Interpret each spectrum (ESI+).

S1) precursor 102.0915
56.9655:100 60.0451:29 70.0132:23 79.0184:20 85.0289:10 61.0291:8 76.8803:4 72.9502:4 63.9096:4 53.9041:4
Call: Tentative composition C5H12NO+. This spectrum alone may not be enough to confirm it. Some main peaks are unassigned, so the spectrum may be mixed. Retention 7.9 min.

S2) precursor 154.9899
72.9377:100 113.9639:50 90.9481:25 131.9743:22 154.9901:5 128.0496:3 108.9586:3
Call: Reads as inorganic or metal-containing ion. Retention 8.0 min.

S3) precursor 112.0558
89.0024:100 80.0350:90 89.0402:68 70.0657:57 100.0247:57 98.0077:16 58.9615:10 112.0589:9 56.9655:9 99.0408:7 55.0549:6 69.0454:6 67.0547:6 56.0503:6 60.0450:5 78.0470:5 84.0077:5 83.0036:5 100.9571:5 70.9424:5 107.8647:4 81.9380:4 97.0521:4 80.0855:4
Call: No confident formula. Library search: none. Retention 7.9 min.

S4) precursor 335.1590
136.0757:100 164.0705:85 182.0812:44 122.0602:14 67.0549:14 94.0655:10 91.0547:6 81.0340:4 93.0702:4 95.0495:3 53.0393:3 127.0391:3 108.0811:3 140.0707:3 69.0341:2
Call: Tentative composition C17H23N2O5+. This spectrum alone may not be enough to confirm it. Retention 8.0 min.
Peak assignments: 182.0812 C9H12NO3+ (C8H11NO2 lost) | 164.0705 C9H10NO2+ (C8H13NO3 lost) | 136.0757 C8H10NO+ (C9H13NO4 lost) | 122.0602 C7H8NO+ | 94.0655 C6H8N+ | 91.0547 C7H7+ | 81.0340 C5H5O+ | 67.0549 C5H7+

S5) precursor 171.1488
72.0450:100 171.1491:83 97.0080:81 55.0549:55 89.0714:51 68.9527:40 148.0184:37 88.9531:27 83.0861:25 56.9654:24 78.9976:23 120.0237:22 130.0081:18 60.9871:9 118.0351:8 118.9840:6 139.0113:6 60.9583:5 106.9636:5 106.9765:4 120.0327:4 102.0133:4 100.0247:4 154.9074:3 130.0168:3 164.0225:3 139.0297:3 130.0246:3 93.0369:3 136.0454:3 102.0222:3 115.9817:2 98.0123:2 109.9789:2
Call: [M+H]+ of C9H18N2O; best candidate, uncertain: 3-Cyclohexyl-1,1-dimethylurea, CN(C)C(=O)NC1CCCCC1. Retention 7.9 min.

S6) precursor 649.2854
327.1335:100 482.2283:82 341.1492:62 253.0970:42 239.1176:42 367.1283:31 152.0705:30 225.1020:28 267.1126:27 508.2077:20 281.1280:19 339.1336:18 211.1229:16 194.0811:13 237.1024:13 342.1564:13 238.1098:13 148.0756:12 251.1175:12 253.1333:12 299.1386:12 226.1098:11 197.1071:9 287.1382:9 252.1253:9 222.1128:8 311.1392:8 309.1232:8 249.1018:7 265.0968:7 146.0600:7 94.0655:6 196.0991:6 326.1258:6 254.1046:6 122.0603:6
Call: Tentative composition C34H41N4O9+. Retention 8.0 min.
Peak assignments: 508.2077 C27H30N3O7+ (C7H11NO2 lost) | 482.2283 C26H32N3O6+ (C8H9NO3 lost) | 367.1283 C20H19N2O5+ | 342.1564 C16H24NO7+ | 341.1492 C19H21N2O4+ | 339.1336 C19H19N2O4+ | 327.1335 C18H19N2O4+ | 326.1258 C15H20NO7+ | 311.1392 C18H19N2O3+ | 309.1232 C18H17N2O3+ | 299.1386 C17H19N2O3+ | 281.1280 C17H17N2O2+ | 267.1126 C16H15N2O2+ | 265.0968 C16H13N2O2+ | 253.1333 C16H17N2O+ | 253.0970 C15H13N2O2+ | 251.1175 C16H15N2O+ | 249.1018 C16H13N2O+ | 239.1176 C15H15N2O+ | 238.1098 C15H14N2O+• | 237.1024 C15H13N2O+ | 226.1098 C14H14N2O+• | 225.1020 C14H13N2O+ | 222.1128 C12H16NO3+ | 211.1229 C14H15N2+ | 197.1071 C13H13N2+ | 194.0811 C10H12NO3+ | 152.0705 C8H10NO2+ | 148.0756 C9H10NO+ | 146.0600 C9H8NO+ | 122.0603 C7H8NO+ | 94.0655 C6H8N+

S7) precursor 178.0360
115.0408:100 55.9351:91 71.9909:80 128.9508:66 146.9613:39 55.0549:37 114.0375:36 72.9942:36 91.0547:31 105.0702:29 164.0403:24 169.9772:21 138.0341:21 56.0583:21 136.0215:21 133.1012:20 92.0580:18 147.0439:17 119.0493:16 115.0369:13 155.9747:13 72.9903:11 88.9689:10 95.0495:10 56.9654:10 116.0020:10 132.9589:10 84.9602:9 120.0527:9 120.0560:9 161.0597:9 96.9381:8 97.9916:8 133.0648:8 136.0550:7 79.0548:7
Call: Tentative composition C6H12NOS2+. This scan alone may not settle the call. Some main peaks are unassigned, so the spectrum may be mixed. Retention 8.0 min.

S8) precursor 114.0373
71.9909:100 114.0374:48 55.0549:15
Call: [M+H]+ of C5H7NS, probably 3-Butenyl isothiocyanate, C=CCCN=C=S. Retention 7.9 min.
Ranked candidates for C5H7NS [M+H]+: 3-Butenyl isothiocyanate, C=CCCN=C=S, p=0.79 | none of these, p=0.21
Peak assignments: 114.0374 C5H8NS+ precursor | 71.9909 C2H2NS+ (C3H6 lost) | 55.0549 C4H7+ (piece *CCC=C)

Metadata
Species: Arabidopsis thaliana
Instrument: Q Exactive
Study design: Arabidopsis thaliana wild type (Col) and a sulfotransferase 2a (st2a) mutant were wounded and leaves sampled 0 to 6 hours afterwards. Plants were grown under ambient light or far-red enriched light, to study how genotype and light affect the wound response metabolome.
Sample: time: 0 h after wounding; genotype: sulfotransferase 2a mutant; material: leaves; method: C18 reverse phase, positive ESI, Q Exactive; extract: methanol-water (1:1); setting: ambient light; treatment: wounding
Dataset: Athaliana WT mutant 0-6h positive mode
Accession: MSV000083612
